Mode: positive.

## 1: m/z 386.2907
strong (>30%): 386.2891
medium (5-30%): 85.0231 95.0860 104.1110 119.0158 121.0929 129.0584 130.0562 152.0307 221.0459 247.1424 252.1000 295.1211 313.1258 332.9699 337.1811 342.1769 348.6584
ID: Small ions: 95.0860 C7H11+. Elutes at 7.0 min.

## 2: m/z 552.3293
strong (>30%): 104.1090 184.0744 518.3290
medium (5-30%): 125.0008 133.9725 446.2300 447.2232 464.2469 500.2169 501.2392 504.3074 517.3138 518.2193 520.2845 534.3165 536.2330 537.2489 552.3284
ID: Main product ions: 184.0744 C5H15NO4P+, 133.9725 C2NO6+, 125.0008 C2H6O4P+. Ion formula C26H51NO9P+; adduct and structure open. Elutes at 7.1 min.

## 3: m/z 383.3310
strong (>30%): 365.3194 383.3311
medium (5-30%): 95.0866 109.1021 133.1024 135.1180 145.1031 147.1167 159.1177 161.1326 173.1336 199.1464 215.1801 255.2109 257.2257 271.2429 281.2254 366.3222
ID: Fragment formulas: 159.1177 C12H15+, 147.1167 C11H15+. Ion formula C27H43O+; adduct and structure open. May be an in-source fragment. Elutes at 7.0 min.

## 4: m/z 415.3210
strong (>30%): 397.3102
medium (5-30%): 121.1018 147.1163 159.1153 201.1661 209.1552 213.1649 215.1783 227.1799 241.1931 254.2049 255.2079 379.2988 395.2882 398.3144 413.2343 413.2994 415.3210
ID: Ion formula C27H43O3+; adduct and structure open. This scan alone may not settle the call. Elutes at 7.0 min.

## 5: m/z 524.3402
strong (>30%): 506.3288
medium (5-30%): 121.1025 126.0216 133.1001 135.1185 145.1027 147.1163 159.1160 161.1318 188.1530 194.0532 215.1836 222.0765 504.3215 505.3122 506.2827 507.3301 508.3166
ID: Fragment formulas: 145.1027 C11H13+, 135.1185 C10H15+, 121.1025 C9H13+. Ion formula probably C29H50NO5S+. Elutes at 7.0 min.

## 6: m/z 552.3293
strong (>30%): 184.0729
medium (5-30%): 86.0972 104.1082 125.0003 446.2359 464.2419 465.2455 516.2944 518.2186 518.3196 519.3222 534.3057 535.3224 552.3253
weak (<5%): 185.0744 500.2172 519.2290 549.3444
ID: Ion formula C26H51NO9P+; adduct and structure open. This scan alone may not settle the call. Elutes at 7.0 min.

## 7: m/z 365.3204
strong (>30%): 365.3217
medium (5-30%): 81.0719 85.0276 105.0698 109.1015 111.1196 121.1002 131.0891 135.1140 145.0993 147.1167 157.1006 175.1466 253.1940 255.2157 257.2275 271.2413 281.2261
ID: Main product ions: 147.1167 C11H15+, 109.1015 C8H13+. Ion formula probably C27H41+. May be an in-source fragment. Elutes at 7.1 min.

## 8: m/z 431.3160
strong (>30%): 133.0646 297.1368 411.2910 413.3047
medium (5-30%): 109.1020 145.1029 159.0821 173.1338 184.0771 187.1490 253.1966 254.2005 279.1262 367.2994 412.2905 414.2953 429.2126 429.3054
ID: Ion formula probably C27H43O4+. Elutes at 7.1 min.

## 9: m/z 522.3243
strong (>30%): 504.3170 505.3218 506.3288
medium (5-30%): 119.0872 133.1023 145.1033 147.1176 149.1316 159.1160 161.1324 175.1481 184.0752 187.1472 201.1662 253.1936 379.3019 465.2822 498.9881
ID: Neutral losses: H2O to 504.3170. Ion formula probably C29H48NO5S+. This ion alone may not settle the call. Elutes at 7.1 min.

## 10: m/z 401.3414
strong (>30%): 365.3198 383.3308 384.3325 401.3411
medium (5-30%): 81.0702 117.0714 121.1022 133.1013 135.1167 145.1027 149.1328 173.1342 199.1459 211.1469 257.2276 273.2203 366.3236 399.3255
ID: Assigned ions: 257.2276 C19H29+, 173.1342 C13H17+, 81.0702 C6H9+. Ion formula C27H45O2+; adduct and structure open. Elutes at 7.0 min.

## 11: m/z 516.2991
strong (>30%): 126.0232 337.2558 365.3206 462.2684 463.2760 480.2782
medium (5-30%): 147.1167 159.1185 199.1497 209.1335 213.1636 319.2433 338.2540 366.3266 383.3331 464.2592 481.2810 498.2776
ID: Neutral losses: 3 H2O to 462.2684. Peaks explained: 480.2782 C26H42NO5S+, 463.2760 C23H43O7S+, 462.2684 C26H40NO4S+, 337.2558 C24H33O+, 319.2433 C24H31+, 126.0232 C2H8NO3S+. [M+H]+ of C26H45NO7S; a weak lead is Taurocholic acid, CC(CCC(=O)NCCS(=O)(=O)O)C1CCC2C3C(O)CC4CC(O)CCC4(C)C3CC(O)C12C or something close to it. Likely class: Steroids and steroid derivatives. Elutes at 7.0 min.
Possible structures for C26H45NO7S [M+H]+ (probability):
  taurohyocholic acid, CC(CCC(=O)NCCS(=O)(=O)O)C1CCC2C3C(O)C(O)C4CC(O)CCC4(C)C3CCC12C 13%
  CC(CCC(=O)NCCS(=O)(=O)O)C1CCC2C3(O)CCC4CC(O)CCC4(C)C3CC(O)C12C 7%
  Taurocholic acid, CC(CCC(=O)NCCS(=O)(=O)O)C1CCC2C3C(O)CC4CC(O)CCC4(C)C3CC(O)C12C 5%
  not listed 75%

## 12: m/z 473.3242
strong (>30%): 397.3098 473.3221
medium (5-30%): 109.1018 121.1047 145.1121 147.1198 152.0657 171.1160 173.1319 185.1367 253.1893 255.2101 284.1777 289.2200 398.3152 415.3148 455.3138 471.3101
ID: Small ions: 109.1018 C8H13+. Elutes at 7.0 min.

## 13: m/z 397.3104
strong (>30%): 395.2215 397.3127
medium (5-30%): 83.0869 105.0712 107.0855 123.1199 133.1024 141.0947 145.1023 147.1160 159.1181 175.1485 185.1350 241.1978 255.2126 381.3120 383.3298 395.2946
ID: Ion formula probably C27H41O2+. Elutes at 7.0 min.

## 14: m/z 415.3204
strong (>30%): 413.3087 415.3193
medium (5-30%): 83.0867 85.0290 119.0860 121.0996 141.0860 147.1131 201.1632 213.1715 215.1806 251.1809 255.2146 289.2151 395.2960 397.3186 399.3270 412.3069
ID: Fragments: 119.0860 C9H11+, 85.0290 C4H5O2+, 83.0867 C6H11+. Ion formula C27H43O3+; adduct and structure open. Elutes at 7.1 min.

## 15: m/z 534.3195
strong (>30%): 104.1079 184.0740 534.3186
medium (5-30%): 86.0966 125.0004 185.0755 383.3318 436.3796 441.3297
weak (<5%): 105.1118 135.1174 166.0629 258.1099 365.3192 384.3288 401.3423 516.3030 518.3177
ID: Ion C26H49NO8P+, likely [M+H]+ of C26H48NO8P; structure open. This scan alone may not settle the call. Elutes at 7.0 min.

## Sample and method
Sample origin: Mus musculus
Acquired on: maXis 4G
Preparation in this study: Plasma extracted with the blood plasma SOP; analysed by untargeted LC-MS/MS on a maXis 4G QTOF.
Sample: group: germ-free mouse
Data set: Nobel twin study blood plasma
